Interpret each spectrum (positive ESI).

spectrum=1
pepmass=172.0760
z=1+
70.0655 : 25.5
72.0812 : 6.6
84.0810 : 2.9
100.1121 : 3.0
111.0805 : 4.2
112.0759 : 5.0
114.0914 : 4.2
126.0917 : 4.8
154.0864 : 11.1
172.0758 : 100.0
Tentative composition C11H10NO+. Another ion of the same compound would help confirm this. Eluted at 0.8 min.

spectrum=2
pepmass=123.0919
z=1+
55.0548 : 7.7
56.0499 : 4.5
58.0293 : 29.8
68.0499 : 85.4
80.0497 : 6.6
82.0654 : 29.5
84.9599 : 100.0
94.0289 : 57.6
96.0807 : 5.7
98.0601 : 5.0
Composition C7H11N2+; not identified further. Much of the strong signal is not assigned to this ion. Eluted at 0.8 min.

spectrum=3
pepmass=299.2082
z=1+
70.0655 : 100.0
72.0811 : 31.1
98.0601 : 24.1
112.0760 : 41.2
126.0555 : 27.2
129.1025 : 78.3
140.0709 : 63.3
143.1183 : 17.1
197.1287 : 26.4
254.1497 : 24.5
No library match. Candidate ion formulas, none certain: C14H27N4O3+ 0.58. The first would be C14H26N4O3 as [M+H]+. Assuming C14H27N4O3+: peaks explained: 254.1497 C12H20N3O3+, 197.1287 C10H17N2O2+, 143.1183 C7H15N2O+, 140.0709 C7H10NO2+, 129.1025 C6H13N2O+, 126.0555 C6H8NO2+, 112.0760 C6H10NO+, 98.0601 C5H8NO+, 72.0811 C4H10N+, 70.0655 C4H8N+. Precursor loses C2H7N to 254.1497. Eluted at 0.8 min.

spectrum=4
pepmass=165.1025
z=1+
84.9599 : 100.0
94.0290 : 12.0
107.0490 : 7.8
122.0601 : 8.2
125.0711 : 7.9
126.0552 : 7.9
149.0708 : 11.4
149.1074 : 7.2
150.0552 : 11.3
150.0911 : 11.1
Tentative composition C9H13N2O+. Much of the strong signal is not assigned to this ion. Eluted at 0.8 min.

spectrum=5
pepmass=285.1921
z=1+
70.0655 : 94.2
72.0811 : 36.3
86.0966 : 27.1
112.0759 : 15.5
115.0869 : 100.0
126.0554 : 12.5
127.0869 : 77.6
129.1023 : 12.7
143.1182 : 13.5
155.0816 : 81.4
Likely formula C13H24N4O3 ([M+H]+, ion C13H25N4O3+). Eluted at 0.8 min.
Peak formulas, by exact mass: 70.0655 C4H8N+; 72.0811 C4H10N+; 86.0966 C5H12N+ (C8H13N3O3 lost); 112.0759 C6H10NO+ (C7H15N3O2 lost); 115.0869 C5H11N2O+ (C8H14N2O2 lost); 126.0554 C6H8NO2+ (C7H17N3O lost); 127.0869 C6H11N2O+ (C7H14N2O2 lost); 129.1023 C6H13N2O+ (C7H12N2O2 lost); 143.1182 C7H15N2O+ (C6H10N2O2 lost); 155.0816 C7H11N2O2+ (C6H14N2O lost)

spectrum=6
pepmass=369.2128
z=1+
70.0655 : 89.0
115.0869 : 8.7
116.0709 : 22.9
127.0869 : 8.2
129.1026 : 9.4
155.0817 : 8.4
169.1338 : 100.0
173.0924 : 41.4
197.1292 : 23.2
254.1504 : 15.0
Likely Pro-Val-Gly-Pro, CC(C)C(NC(=O)C1CCCN1)C(=O)NCC(=O)N1CCCC1C(=O)O or a close isomer (C17H28N4O5, [M+H]+). Eluted at 0.8 min.
Peak formulas, by exact mass: 70.0655 C4H8N+; 115.0869 C5H11N2O+; 116.0709 C5H10NO2+; 127.0869 C6H11N2O+; 129.1026 C6H13N2O+; 155.0817 C7H11N2O2+; 169.1338 C9H17N2O+; 173.0924 C7H13N2O3+ (C10H16N2O2 lost); 197.1292 C10H17N2O2+ (C7H12N2O3 lost); 254.1504 C12H20N3O3+ (C5H9NO2 lost)
Structure candidates for C17H28N4O5 [M+H]+, most likely first: Pro-Val-Gly-Pro, CC(C)C(NC(=O)C1CCCN1)C(=O)NCC(=O)N1CCCC1C(=O)O (0.73); none of these (0.27)

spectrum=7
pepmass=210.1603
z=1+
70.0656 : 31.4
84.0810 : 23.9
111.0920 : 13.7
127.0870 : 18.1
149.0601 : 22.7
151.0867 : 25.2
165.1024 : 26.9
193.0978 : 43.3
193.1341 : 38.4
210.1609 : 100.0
Tentative composition C11H20N3O+. This scan alone may not settle the call. Eluted at 0.8 min.
Peak formulas, by exact mass: 70.0656 C4H8N+ (C7H12N2O lost); 84.0810 C5H10N+ (C6H10N2O lost); 111.0920 C6H11N2+ (C5H9NO lost); 127.0870 C6H11N2O+ (C5H9N lost); 151.0867 C8H11N2O+ (C3H9N lost); 165.1024 C9H13N2O+ (C2H7N lost); 193.1341 C11H17N2O+ (NH3 lost); 210.1609 precursor

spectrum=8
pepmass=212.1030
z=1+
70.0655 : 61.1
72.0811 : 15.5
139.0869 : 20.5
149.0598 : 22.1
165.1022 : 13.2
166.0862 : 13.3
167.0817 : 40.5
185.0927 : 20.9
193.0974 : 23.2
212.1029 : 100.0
Likely formula C9H13N3O3 ([M+H]+, ion C9H14N3O3+). Eluted at 0.8 min.
Peak formulas, by exact mass: 70.0655 C4H8N+ (C5H6N2O3 lost); 72.0811 C4H10N+ (C5H4N2O3 lost); 139.0869 C7H11N2O+ (C2H3NO2 lost); 167.0817 C8H11N2O2+ (CH3NO lost); 185.0927 C8H13N2O3+ (HCN lost); 212.1029 precursor

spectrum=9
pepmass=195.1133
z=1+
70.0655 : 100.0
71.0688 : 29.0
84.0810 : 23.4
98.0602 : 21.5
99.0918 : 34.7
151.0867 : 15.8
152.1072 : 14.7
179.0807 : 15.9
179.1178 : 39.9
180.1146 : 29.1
Likely formula C10H14N2O2 ([M+H]+, ion C10H15N2O2+). Eluted at 0.9 min.
Peak formulas, by exact mass: 70.0655 C4H8N+ (C6H7NO2 lost); 84.0810 C5H10N+ (C5H5NO2 lost); 98.0602 C5H8NO+ (C5H7NO lost); 99.0918 C5H11N2+ (C5H4O2 lost); 151.0867 C8H11N2O+ (C2H4O lost); 152.1072 C9H14NO+ (HNCO lost)
Structure candidates for C10H14N2O2 [M+H]+, most likely first: O=C1C2CCCN2C(=O)C2CCCN12 (0.16); none of these (0.84)

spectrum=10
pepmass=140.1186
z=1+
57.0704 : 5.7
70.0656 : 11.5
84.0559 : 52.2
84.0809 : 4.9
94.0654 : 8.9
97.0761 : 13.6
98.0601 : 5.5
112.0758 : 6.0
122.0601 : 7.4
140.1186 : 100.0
Likely formula C7H13N3 ([M+H]+, ion C7H14N3+). Eluted at 0.9 min.
Peak formulas, by exact mass: 57.0704 C4H9+ (C3H5N3 lost); 70.0656 C4H8N+ (C3H6N2 lost); 84.0559 C3H6N3+ (C4H8 lost); 84.0809 C5H10N+ (C2H4N2 lost); 94.0654 C6H8N+ (CH6N2 lost); 97.0761 C5H9N2+ (C2H5N lost); 140.1186 precursor

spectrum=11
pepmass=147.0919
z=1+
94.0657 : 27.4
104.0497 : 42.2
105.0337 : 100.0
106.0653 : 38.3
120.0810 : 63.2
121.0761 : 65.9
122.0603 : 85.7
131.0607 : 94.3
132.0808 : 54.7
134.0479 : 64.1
Tentative composition C9H11N2+. Eluted at 0.9 min.

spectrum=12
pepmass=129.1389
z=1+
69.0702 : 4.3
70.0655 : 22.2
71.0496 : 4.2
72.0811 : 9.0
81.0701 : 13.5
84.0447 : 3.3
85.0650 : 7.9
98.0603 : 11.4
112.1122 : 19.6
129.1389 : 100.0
Likely formula C7H16N2 ([M+H]+, ion C7H17N2+). Eluted at 0.9 min.
Peak formulas, by exact mass: 69.0702 C5H9+ (C2H8N2 lost); 70.0655 C4H8N+ (C3H9N lost); 72.0811 C4H10N+ (C3H7N lost); 112.1122 C7H14N+ (NH3 lost); 129.1389 precursor

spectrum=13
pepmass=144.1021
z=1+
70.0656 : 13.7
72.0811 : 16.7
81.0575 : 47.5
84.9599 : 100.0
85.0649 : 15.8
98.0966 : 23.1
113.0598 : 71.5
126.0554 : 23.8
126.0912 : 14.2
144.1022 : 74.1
Composition C7H14NO2+; not identified further. Eluted at 0.9 min.
Peak formulas, by exact mass: 70.0656 C4H8N+ (C3H6O2 lost); 72.0811 C4H10N+ (C3H4O2 lost); 85.0649 C5H9O+ (C2H5NO lost); 98.0966 C6H12N+ (CH2O2 lost); 113.0598 C6H9O2+ (CH5N lost); 126.0912 C7H12NO+ (H2O lost); 144.1022 precursor

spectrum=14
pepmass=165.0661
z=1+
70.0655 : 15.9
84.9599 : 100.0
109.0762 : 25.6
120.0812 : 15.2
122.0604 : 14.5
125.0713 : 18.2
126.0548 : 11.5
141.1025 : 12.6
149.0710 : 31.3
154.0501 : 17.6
Composition C8H9N2O2+; not identified further. This scan alone may not settle the call. Much of the strong signal is not assigned to this ion. Eluted at 0.9 min.

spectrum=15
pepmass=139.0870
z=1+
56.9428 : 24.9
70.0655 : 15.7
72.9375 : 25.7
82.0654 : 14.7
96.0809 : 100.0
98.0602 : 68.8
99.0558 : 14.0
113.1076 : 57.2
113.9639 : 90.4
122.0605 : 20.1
Tentative composition C7H11N2O+. Eluted at 0.9 min.
Peak formulas, by exact mass: 70.0655 C4H8N+ (C3H3NO lost); 82.0654 C5H8N+ (C2H3NO lost); 96.0809 C6H10N+ (HNCO lost); 98.0602 C5H8NO+ (C2H3N lost); 99.0558 C4H7N2O+ (C3H4 lost); 122.0605 C7H8NO+ (NH3 lost)

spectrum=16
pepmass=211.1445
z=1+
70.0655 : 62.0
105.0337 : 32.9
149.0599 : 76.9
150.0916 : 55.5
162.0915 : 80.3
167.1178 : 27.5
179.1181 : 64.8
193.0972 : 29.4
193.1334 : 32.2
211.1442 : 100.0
Likely formula C11H18N2O2 ([M+H]+, ion C11H19N2O2+). Eluted at 0.9 min.
Peak formulas, by exact mass: 70.0655 C4H8N+ (C7H11NO2 lost); 105.0337 C7H5O+ (C4H14N2O lost); 150.0916 C9H12NO+ (C2H7NO lost); 162.0915 C10H12NO+ (CH7NO lost); 167.1178 C9H15N2O+ (C2H4O lost); 179.1181 C10H15N2O+ (CH4O lost); 193.1334 C11H17N2O+ (H2O lost); 211.1442 precursor

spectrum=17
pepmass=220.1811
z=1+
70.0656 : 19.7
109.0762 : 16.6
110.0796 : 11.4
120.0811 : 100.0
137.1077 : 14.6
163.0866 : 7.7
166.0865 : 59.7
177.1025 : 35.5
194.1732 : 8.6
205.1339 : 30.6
Tentative composition C13H22N3+. Eluted at 0.9 min.
Peak formulas, by exact mass: 70.0656 C4H8N+ (C9H14N2 lost); 109.0762 C6H9N2+ (C7H13N lost); 120.0811 C8H10N+ (C5H12N2 lost); 137.1077 C8H13N2+ (C5H9N lost)

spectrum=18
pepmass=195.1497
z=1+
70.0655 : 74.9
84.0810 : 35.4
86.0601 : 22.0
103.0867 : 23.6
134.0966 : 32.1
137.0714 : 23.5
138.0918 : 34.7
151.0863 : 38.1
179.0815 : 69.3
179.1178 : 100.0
Tentative composition C11H19N2O+. Eluted at 0.9 min.
Peak formulas, by exact mass: 70.0655 C4H8N+ (C7H11NO lost); 84.0810 C5H10N+ (C6H9NO lost); 86.0601 C4H8NO+ (C7H11N lost); 103.0867 C4H11N2O+ (C7H8 lost); 134.0966 C9H12N+ (C2H7NO lost); 137.0714 C7H9N2O+ (C4H10 lost); 138.0918 C8H12NO+ (C3H7N lost); 151.0863 C8H11N2O+ (C3H8 lost); 179.1178 C10H15N2O+ (CH4 lost)

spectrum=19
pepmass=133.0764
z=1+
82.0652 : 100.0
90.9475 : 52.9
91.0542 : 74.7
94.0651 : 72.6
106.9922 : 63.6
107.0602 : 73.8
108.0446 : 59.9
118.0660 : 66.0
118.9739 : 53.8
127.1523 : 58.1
Tentative composition C8H9N2+. Eluted at 0.9 min.

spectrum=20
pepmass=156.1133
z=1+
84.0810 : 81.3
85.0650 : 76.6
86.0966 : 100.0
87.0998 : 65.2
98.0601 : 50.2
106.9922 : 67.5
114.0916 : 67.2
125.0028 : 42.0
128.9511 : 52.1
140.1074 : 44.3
Likely formula C7H13N3O ([M+H]+, ion C7H14N3O+). This scan alone may not settle the call. Eluted at 0.9 min.
Peak formulas, by exact mass: 84.0810 C5H10N+ (C2H4N2O lost); 85.0650 C5H9O+ (C2H5N3 lost); 86.0966 C5H12N+ (C2H2N2O lost); 98.0601 C5H8NO+ (C2H6N2 lost); 114.0916 C6H12NO+ (CH2N2 lost)

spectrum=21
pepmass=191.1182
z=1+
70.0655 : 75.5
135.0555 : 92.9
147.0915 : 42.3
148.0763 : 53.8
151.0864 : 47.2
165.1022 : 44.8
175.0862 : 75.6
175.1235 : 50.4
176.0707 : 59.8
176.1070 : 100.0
Tentative composition C11H15N2O+. Eluted at 1.0 min.
Peak formulas, by exact mass: 70.0655 C4H8N+ (C7H7NO lost); 135.0555 C7H7N2O+ (C4H8 lost); 147.0915 C9H11N2+ (C2H4O lost); 148.0763 C9H10NO+ (C2H5N lost); 151.0864 C8H11N2O+ (C3H4 lost); 165.1022 C9H13N2O+ (C2H2 lost); 175.0862 C10H11N2O+ (CH4 lost)

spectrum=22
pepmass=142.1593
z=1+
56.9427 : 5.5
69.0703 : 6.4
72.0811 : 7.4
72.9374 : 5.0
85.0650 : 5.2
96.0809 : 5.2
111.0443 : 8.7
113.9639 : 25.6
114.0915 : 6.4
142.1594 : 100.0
Tentative composition C9H20N+. The call may need more than this one scan. Eluted at 1.0 min.

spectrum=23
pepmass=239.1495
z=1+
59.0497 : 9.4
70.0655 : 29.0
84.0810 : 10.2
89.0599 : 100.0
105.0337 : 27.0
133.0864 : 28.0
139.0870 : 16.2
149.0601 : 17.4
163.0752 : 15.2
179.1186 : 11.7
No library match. Formula: undetermined. Small ions: 139.0870 C7H11N2O+, 133.0864 C6H13O3+, 89.0599 C4H9O2+, 84.0810 C5H10N+, 70.0655 C4H8N+, 59.0497 C3H7O+. Eluted at 1.0 min.

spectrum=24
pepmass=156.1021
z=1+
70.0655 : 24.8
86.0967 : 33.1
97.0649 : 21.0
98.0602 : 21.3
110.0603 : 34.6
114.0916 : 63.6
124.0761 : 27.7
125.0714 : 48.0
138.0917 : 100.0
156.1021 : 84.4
Likely formula C8H13NO2 ([M+H]+, ion C8H14NO2+). Eluted at 1.0 min.
Peak formulas, by exact mass: 70.0655 C4H8N+ (C4H6O2 lost); 86.0967 C5H12N+ (C3H2O2 lost); 97.0649 C6H9O+ (C2H5NO lost); 98.0602 C5H8NO+ (C3H6O lost); 110.0603 C6H8NO+ (C2H6O lost); 114.0916 C6H12NO+ (C2H2O lost); 124.0761 C7H10NO+ (CH4O lost); 138.0917 C8H12NO+ (H2O lost); 156.1021 precursor

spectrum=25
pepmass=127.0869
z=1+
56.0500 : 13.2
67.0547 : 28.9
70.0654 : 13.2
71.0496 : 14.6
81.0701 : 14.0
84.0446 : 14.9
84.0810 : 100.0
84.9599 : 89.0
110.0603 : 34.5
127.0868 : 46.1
Likely formula C6H10N2O ([M+H]+, ion C6H11N2O+). Eluted at 1.0 min.
Peak formulas, by exact mass: 56.0500 C3H6N+ (C3H5NO lost); 67.0547 C5H7+ (CH4N2O lost); 70.0654 C4H8N+ (C2H3NO lost); 71.0496 C4H7O+ (C2H4N2 lost); 84.0446 C4H6NO+ (C2H5N lost); 84.0810 C5H10N+ (HNCO lost); 110.0603 C6H8NO+ (NH3 lost); 127.0868 precursor

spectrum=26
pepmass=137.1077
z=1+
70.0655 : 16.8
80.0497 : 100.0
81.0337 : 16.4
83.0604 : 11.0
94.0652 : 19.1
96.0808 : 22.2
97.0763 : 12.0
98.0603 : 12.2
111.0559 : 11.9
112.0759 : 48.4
Tentative composition C8H13N2+. Eluted at 1.0 min.
Peak formulas, by exact mass: 70.0655 C4H8N+ (C4H5N lost); 80.0497 C5H6N+ (C3H7N lost); 83.0604 C4H7N2+ (C4H6 lost); 94.0652 C6H8N+ (C2H5N lost); 96.0808 C6H10N+ (C2H3N lost); 97.0763 C5H9N2+ (C3H4 lost)

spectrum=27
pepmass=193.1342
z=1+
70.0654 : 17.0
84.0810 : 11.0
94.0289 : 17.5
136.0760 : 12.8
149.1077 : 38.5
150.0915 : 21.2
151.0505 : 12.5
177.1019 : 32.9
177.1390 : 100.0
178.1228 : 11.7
Tentative composition C11H17N2O+. Eluted at 1.0 min.
Peak formulas, by exact mass: 70.0654 C4H8N+ (C7H9NO lost); 84.0810 C5H10N+ (C6H7NO lost); 94.0289 C5H4NO+ (C6H13N lost); 136.0760 C8H10NO+ (C3H7N lost); 149.1077 C9H13N2+ (C2H4O lost); 150.0915 C9H12NO+ (C2H5N lost); 177.1019 C10H13N2O+ (CH4 lost)

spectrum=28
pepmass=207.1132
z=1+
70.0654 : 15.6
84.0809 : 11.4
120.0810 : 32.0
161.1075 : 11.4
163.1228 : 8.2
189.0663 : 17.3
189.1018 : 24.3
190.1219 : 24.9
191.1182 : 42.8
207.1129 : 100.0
Composition C11H15N2O2+; not identified further. Eluted at 1.0 min.
Peak formulas, by exact mass: 70.0654 C4H8N+ (C7H7NO2 lost); 84.0809 C5H10N+ (C6H5NO2 lost); 120.0810 C8H10N+ (C3H5NO2 lost); 161.1075 C10H13N2+ (CH2O2 lost); 163.1228 C10H15N2+ (CO2 lost); 189.1018 C11H13N2O+ (H2O lost); 207.1129 precursor

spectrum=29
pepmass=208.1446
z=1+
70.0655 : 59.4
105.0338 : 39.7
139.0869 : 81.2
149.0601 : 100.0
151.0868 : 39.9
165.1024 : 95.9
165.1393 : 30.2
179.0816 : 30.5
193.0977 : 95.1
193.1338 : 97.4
Composition C11H18N3O+; not identified further. This scan alone may not settle the call. Eluted at 1.1 min.
Peak formulas, by exact mass: 70.0655 C4H8N+ (C7H10N2O lost); 105.0338 C7H5O+ (C4H13N3 lost); 139.0869 C7H11N2O+ (C4H7N lost); 151.0868 C8H11N2O+ (C3H7N lost); 165.1024 C9H13N2O+ (C2H5N lost); 165.1393 C10H17N2+ (HNCO lost)

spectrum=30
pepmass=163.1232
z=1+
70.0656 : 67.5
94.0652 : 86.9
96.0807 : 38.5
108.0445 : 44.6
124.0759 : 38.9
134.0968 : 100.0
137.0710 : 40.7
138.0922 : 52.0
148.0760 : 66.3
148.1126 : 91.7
Composition C10H15N2+; not identified further. Eluted at 1.1 min.

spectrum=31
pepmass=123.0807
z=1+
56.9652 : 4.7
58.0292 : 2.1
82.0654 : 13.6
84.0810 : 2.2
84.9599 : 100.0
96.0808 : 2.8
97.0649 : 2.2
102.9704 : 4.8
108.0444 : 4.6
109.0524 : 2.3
Tentative composition C8H11O+. This scan alone may not settle the call. Much of the strong signal is not assigned to this ion. Eluted at 1.1 min.

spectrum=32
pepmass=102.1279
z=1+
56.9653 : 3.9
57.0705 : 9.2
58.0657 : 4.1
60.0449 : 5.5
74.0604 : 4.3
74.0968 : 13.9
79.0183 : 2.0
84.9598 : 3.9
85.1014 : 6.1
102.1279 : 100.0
Likely Triethylamine, CCN(CC)CC (C6H15N, [M+H]+). Eluted at 1.1 min.
Peak formulas, by exact mass: 57.0705 C4H9+ (C2H7N lost); 58.0657 C3H8N+ (C3H8 lost); 74.0968 C4H12N+ (C2H4 lost); 85.1014 C6H13+ (NH3 lost); 102.1279 precursor
Structure candidates for C6H15N [M+H]+, most likely first: Triethylamine, CCN(CC)CC (0.72); none of these (0.28)

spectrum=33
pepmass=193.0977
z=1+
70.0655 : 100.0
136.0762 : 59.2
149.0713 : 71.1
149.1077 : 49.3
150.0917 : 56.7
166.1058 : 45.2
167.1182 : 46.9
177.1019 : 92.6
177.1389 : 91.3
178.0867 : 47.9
Tentative composition C10H13N2O2+. This scan alone may not settle the call. Eluted at 1.1 min.
Peak formulas, by exact mass: 70.0655 C4H8N+ (C6H5NO2 lost); 136.0762 C8H10NO+ (C2H3NO lost); 149.0713 C8H9N2O+ (C2H4O lost); 149.1077 C9H13N2+ (CO2 lost); 150.0917 C9H12NO+ (HNCO lost)
Structure candidates, most likely first: O=C1C2CCCN2C(=O)C2=CCCN12 as [M+H]+ (in silico) (0.09); Pelopurin A, O=C1C2CCCN2C(=O)C2(O)CCCN12 as [M+H-H2O]+ (0.03); none of these (0.88)

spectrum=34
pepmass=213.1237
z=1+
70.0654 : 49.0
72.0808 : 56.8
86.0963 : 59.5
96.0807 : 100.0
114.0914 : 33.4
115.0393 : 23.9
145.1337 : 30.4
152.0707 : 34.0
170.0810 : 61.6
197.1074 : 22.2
Tentative composition C10H17N2O3+. Eluted at 1.1 min.
Peak formulas, by exact mass: 70.0654 C4H8N+ (C6H9NO3 lost); 72.0808 C4H10N+ (C6H7NO3 lost); 86.0963 C5H12N+ (C5H5NO3 lost); 96.0807 C6H10N+ (C4H7NO3 lost); 114.0914 C6H12NO+ (C4H5NO2 lost); 115.0393 C5H7O3+ (C5H10N2 lost); 152.0707 C8H10NO2+ (C2H7NO lost); 170.0810 C8H12NO3+ (C2H5N lost)

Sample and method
Species: Homo sapiens
MS platform: Q Exactive
Method: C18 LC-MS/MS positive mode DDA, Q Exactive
Treatment: hydrogen peroxide bleaching
Material: tooth crown (enamel and dentin)
Study: phase 3 300 human teeth samples
MassIVE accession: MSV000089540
